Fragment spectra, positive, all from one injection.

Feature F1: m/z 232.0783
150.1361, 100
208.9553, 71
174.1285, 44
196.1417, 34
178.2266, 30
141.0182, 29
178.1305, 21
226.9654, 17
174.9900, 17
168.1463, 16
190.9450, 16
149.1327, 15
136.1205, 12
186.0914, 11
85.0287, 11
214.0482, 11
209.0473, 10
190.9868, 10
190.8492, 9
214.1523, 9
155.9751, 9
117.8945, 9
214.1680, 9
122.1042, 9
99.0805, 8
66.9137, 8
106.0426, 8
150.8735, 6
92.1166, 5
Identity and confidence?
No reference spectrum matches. No formula scored well. Collision energy 10.

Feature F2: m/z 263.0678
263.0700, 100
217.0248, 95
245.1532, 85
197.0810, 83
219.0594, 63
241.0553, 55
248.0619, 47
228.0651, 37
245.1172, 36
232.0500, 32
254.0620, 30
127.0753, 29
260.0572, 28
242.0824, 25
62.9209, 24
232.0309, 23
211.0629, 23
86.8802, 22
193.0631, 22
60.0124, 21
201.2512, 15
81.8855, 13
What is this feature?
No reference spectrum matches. No formula scored well. Losses from the precursor: C2H6O to 217.0248. Low-mass fragments fit 127.0753 C7H11O2+. Collision energy 10.

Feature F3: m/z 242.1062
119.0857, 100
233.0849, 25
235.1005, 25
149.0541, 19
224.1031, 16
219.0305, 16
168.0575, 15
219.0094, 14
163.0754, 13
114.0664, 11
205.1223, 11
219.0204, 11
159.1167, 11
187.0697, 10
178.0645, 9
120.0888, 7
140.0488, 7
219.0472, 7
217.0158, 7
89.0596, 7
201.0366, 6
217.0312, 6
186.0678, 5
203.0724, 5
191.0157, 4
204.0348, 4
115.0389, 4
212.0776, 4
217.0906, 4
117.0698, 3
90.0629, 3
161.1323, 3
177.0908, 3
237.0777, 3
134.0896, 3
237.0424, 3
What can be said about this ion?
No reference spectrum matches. No formula scored well. Low-mass fragments fit 119.0857 C9H11+, 114.0664 C4H8N3O+, 89.0596 C4H9O2+. Collision energy 20.

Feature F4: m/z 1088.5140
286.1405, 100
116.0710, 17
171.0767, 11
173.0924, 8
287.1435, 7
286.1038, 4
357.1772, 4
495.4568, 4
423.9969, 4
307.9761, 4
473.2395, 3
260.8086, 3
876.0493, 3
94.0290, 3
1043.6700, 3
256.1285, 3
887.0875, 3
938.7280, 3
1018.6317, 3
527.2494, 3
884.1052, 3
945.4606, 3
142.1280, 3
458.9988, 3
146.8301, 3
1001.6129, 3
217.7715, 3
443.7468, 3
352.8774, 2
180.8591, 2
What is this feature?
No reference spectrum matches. No formula scored well. Low-mass fragments fit 173.0924 C7H13N2O3+, 171.0767 C7H11N2O3+, 116.0710 C5H10NO2+. Collision energy 25.

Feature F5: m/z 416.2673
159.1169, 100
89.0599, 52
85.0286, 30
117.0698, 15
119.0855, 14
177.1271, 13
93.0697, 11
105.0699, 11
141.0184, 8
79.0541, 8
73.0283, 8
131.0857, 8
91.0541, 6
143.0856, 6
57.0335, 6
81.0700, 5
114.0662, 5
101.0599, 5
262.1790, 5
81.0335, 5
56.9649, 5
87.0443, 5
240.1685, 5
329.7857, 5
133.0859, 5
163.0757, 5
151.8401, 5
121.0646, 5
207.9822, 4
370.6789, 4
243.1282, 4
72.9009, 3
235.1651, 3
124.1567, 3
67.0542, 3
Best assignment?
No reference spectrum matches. No formula scored well. Low-mass fragments fit 159.1169 C12H15+, 143.0856 C11H11+, 141.0184 C6H5O4+, 131.0857 C10H11+, 119.0855 C9H11+, 117.0698 C9H9+, 114.0662 C4H8N3O+, 105.0699 C8H9+, 101.0599 C5H9O2+, 93.0697 C7H9+, 91.0541 C7H7+, 89.0599 C4H9O2+, 85.0286 C4H5O2+, 81.0700 C6H9+, 79.0541 C6H7+, 73.0283 C3H5O2+, 57.0335 C3H5O+. Collision energy 60.

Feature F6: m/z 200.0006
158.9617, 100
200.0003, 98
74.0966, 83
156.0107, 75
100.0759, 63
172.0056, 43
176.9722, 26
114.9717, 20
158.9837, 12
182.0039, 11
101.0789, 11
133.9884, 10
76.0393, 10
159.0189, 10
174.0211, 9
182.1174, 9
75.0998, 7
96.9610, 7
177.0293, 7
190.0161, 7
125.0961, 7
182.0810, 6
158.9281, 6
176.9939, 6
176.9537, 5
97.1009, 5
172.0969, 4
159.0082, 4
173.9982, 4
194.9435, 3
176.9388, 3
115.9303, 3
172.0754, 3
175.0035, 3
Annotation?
Probably not a sample metabolite as such: iron adduct ion, FeC6H10NO3+. (p = 0.95). Collision energy 10.

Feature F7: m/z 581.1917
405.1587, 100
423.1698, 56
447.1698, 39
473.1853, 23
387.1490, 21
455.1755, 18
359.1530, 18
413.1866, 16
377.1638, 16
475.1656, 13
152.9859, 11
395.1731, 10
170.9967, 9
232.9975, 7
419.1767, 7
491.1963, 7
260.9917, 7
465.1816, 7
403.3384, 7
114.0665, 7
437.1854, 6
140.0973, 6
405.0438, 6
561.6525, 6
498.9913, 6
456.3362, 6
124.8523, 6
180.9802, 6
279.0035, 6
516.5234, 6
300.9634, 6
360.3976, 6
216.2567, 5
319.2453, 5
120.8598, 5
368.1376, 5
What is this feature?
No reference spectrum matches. No formula scored well. Losses from the precursor: C6H8O6 to 405.1587. Low-mass fragments fit 114.0665 C4H8N3O+. Collision energy 30.

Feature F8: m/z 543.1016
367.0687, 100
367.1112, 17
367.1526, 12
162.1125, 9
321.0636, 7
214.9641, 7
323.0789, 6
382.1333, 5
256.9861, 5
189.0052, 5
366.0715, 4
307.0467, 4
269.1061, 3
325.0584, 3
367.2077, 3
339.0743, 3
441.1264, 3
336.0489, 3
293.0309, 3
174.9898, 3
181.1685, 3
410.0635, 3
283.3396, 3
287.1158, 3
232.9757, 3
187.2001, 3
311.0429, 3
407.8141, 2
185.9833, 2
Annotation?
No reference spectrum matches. No formula scored well. Losses from the precursor: C6H8O6 to 367.0687. Low-mass fragments fit 162.1125 C7H16NO3+. Collision energy 30.

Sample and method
Species named by the depositors: Homo sapiens
Project: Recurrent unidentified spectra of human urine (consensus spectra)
